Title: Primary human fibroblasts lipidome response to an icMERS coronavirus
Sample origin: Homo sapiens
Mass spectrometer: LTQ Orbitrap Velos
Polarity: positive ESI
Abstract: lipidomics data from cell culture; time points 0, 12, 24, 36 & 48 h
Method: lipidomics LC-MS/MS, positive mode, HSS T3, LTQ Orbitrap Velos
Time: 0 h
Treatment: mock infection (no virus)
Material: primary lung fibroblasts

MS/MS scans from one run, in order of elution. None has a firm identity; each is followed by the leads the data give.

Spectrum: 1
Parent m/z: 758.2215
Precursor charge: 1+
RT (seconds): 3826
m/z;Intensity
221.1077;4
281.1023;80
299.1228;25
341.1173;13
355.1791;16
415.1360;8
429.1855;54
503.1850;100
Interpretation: Likely siloxane background ion. This scan alone may not settle the call. Estimated probability 0.93.

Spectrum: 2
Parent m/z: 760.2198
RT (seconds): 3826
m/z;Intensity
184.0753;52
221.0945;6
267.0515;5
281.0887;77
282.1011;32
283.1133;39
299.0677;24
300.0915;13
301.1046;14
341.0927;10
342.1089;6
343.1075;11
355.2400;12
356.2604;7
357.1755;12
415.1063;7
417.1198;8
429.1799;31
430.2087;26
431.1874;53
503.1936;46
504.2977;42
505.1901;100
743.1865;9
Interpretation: Likely siloxane background ion. This scan alone may not settle the call. Estimated probability 0.93.

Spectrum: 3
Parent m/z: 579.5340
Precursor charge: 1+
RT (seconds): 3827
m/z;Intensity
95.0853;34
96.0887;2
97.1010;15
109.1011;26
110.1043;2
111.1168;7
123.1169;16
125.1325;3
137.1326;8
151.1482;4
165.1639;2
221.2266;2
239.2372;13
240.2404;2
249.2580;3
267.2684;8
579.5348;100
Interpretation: Tentative composition C37H71O4+.

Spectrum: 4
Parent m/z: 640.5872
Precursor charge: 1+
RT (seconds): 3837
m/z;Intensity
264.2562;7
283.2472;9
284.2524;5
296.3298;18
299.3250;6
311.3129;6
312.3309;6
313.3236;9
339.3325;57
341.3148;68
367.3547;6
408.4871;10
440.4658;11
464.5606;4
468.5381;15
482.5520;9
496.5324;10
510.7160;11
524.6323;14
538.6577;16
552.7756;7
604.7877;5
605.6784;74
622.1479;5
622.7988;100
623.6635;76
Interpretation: Tentative composition C39H78NO5+. Much of the strong signal is not assigned to this ion.

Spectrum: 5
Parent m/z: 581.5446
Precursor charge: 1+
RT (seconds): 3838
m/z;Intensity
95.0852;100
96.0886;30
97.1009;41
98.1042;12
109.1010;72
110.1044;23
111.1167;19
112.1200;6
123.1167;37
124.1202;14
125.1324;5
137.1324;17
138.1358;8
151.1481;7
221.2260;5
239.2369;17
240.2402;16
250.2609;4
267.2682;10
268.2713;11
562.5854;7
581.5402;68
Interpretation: Small ions: 151.1481 C11H19+, 137.1324 C10H17+, 125.1324 C9H17+, 123.1167 C9H15+, 111.1167 C8H15+, 109.1010 C8H13+, 97.1009 C7H13+, 95.0852 C7H11+.

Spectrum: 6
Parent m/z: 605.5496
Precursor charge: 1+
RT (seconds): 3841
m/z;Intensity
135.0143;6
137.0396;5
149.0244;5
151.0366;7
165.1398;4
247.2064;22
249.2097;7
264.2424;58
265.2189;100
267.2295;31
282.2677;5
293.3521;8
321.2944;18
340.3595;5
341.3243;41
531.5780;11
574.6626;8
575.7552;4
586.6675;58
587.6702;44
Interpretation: Composition C39H73O4+; not identified further. This scan alone may not settle the call.

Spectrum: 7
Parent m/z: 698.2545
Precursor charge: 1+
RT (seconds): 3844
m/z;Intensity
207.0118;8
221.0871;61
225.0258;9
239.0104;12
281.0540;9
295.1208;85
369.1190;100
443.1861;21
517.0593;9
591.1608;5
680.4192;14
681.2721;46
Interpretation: Likely siloxane background ion. This scan alone may not settle the call. Estimated probability 0.93.

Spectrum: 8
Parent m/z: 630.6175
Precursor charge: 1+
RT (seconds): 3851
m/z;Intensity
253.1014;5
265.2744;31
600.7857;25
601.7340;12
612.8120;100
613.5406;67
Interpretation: Composition C42H80NO2+; not identified further. This scan alone may not settle the call. Much of the strong signal is not assigned to this ion.

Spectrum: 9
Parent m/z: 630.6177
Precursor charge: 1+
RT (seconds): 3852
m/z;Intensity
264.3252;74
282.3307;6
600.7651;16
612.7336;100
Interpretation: Likely inorganic or metal-containing ion. Estimated probability 0.80.

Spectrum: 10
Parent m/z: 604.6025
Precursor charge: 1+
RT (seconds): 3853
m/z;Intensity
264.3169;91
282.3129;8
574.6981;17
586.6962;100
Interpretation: Composition C40H78NO2+; not identified further. This scan alone may not settle the call. Much of the strong signal is not assigned to this ion.

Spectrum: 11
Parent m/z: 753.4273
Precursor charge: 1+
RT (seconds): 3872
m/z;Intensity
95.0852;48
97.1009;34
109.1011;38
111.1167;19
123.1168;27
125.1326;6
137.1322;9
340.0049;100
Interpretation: Small ions: 137.1322 C10H17+, 125.1326 C9H17+, 123.1168 C9H15+, 111.1167 C8H15+, 109.1011 C8H13+, 97.1009 C7H13+, 95.0852 C7H11+.

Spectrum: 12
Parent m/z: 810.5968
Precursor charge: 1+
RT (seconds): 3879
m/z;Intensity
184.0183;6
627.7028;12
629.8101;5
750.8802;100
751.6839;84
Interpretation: Composition C46H85NO8P+; not identified further. This scan alone may not settle the call. Much of the strong signal is not assigned to this ion.

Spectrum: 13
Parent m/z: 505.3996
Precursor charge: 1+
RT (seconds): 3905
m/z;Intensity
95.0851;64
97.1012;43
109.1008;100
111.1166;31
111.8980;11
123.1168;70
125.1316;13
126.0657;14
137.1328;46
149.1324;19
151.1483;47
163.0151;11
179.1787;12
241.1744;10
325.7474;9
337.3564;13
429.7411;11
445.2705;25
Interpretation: Ranked ion formulas (unconfirmed): C30H53N2O4+ (69% of fragment height). If right, neutral C30H52N2O4, [M+H]+. Small ions: 151.1483 C11H19+, 149.1324 C11H17+, 137.1328 C10H17+, 123.1168 C9H15+, 111.1166 C8H15+, 109.1008 C8H13+, 97.1012 C7H13+, 95.0851 C7H11+.

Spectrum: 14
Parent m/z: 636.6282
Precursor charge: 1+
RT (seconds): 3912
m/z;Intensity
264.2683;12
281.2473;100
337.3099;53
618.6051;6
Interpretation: Probably Cer 41:1;O2, C41H81NO3, as [M+H]+. Estimated probability 0.85.

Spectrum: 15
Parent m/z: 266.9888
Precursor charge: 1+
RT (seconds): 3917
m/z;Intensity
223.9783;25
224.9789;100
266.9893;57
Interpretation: Likely inorganic or metal-containing ion. Estimated probability 0.80.

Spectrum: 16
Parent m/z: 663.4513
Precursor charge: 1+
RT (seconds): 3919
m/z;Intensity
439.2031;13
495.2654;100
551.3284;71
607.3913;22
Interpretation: Likely Tris(2,4-di-tert-butylphenyl)phosphate, CC(C)(C)c1ccc(OP(=O)(Oc2ccc(C(C)(C)C)cc2C(C)(C)C)Oc2ccc(C(C)(C)C)cc2C(C)(C)C)c(C(C)(C)C)c1 (C42H63O4P, [M+H]+). Estimated probability 0.80.
Chance of each structure for C42H63O4P [M+H]+: Tris(2,4-di-tert-butylphenyl)phosphate, CC(C)(C)c1ccc(OP(=O)(Oc2ccc(C(C)(C)C)cc2C(C)(C)C)Oc2ccc(C(C)(C)C)cc2C(C)(C)C)c(C(C)(C)C)c1 (80%) | tris(3,5-ditert-butylphenyl) phosphate, CC(C)(C)c1cc(OP(=O)(Oc2cc(C(C)(C)C)cc(C(C)(C)C)c2)Oc2cc(C(C)(C)C)cc(C(C)(C)C)c2)cc(C(C)(C)C)c1 (4%) | other (16%)

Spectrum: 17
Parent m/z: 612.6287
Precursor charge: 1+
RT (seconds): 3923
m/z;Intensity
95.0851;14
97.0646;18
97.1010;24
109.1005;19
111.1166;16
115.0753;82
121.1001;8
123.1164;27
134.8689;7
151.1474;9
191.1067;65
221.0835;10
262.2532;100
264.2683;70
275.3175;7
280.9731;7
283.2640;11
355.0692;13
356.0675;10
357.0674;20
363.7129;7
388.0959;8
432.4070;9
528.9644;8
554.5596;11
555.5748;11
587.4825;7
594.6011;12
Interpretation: Ranked ion formulas (unconfirmed): C39H82NO3+ (78% of fragment height). Small ions: 151.1474 C11H19+, 123.1164 C9H15+, 115.0753 C6H11O2+, 111.1166 C8H15+, 109.1005 C8H13+, 97.1010 C7H13+, 97.0646 C6H9O+, 95.0851 C7H11+.

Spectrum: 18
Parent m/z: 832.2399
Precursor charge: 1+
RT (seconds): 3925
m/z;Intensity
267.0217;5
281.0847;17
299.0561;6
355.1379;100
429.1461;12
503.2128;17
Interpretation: Likely siloxane background ion. This scan alone may not settle the call. Estimated probability 0.93.

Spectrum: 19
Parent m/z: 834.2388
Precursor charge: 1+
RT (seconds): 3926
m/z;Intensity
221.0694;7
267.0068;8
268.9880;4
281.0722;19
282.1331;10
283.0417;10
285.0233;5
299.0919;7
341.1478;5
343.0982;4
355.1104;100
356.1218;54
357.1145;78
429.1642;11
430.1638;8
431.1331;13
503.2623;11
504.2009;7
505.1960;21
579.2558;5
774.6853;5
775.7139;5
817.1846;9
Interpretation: Likely siloxane background ion. This scan alone may not settle the call. Estimated probability 0.93.
